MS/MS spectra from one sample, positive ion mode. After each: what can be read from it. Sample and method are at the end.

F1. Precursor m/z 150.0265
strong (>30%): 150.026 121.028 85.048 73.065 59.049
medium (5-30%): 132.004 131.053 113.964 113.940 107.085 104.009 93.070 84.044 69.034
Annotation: Best ion formula, uncertain: C8H5O3+. What was isolated is the M+1 isotope of that ion. Elutes at 87 s.

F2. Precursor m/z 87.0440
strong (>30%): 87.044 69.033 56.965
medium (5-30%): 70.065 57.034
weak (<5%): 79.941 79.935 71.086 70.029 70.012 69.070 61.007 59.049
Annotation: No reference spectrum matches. No confident formula. Neutral losses: H2O to 69.033, CH2O to 57.034. Small ions: 69.033 C4H5O+, 59.049 C3H7O+, 57.034 C3H5O+. Elutes at 84 s.

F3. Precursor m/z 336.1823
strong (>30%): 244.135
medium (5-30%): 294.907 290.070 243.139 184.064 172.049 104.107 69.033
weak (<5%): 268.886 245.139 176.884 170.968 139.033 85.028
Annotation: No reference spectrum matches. No confident formula. Small ions: 104.107 C5H14NO+, 69.033 C4H5O+. Elutes at 87 s.

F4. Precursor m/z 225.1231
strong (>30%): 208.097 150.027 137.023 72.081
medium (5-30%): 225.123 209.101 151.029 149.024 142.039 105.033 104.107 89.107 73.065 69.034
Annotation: Likely formula C11H16N2O3 ([M+H]+, ion C11H17N2O3+). A better scan would help confirm this. Elutes at 78 s.
Possible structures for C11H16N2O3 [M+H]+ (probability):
N-(4-aminobutyl)-2,5-dihydroxybenzamide, NCCCCNC(=O)c1cc(O)ccc1O, p=0.23
N-(4-aminobutyl)-2,4-dihydroxybenzamide, NCCCCNC(=O)c1ccc(O)cc1O (in silico), p=0.05
Aminochelin, NCCCCNC(=O)c1cccc(O)c1O, p=0.04
not listed, p=0.68
Annotated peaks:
69.034 = C4H5O+ loss of C7H12N2O2
72.081 = C4H10N+ loss of C7H7NO3
73.065 = C4H9O+ loss of C7H8N2O2
89.107 = C4H13N2+ loss of C7H4O3
104.107 = C5H14NO+ loss of C6H3NO2
105.033 = C7H5O+ loss of C4H12N2O2
137.023 = C7H5O3+ loss of C4H12N2
208.097 = C11H14NO3+ loss of NH3
225.123 = C11H17N2O3+ (precursor)

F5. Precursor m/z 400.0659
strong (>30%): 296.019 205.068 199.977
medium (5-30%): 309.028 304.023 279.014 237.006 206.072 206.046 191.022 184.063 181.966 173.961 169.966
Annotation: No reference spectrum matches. No confident formula. Elutes at 76 s.

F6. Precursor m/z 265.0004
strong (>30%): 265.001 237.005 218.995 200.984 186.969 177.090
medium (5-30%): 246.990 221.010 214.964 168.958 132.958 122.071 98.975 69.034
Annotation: Probably not a sample metabolite as such: iron adduct ion, FeC7H13O7+. Elutes at 75 s.

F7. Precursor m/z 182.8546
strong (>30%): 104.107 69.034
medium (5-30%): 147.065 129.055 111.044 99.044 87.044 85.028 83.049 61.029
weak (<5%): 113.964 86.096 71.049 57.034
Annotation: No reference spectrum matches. No confident formula. Elutes at 83 s.

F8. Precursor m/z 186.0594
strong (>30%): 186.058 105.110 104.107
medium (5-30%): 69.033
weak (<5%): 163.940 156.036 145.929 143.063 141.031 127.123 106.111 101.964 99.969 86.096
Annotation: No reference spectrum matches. No confident formula. Small ions: 69.033 C4H5O+. Elutes at 78 s.

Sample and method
Listed for the study as a whole: Aspergillaceae sp., Meruliaceae sp.
Instrument: Q Exactive Plus
Study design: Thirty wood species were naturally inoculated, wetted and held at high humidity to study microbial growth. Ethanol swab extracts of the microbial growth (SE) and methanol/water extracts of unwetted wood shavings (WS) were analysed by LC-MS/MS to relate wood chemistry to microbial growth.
Extract: ethanol swab extract
Method: reverse phase LC-MS/MS, Q Exactive Plus
Material: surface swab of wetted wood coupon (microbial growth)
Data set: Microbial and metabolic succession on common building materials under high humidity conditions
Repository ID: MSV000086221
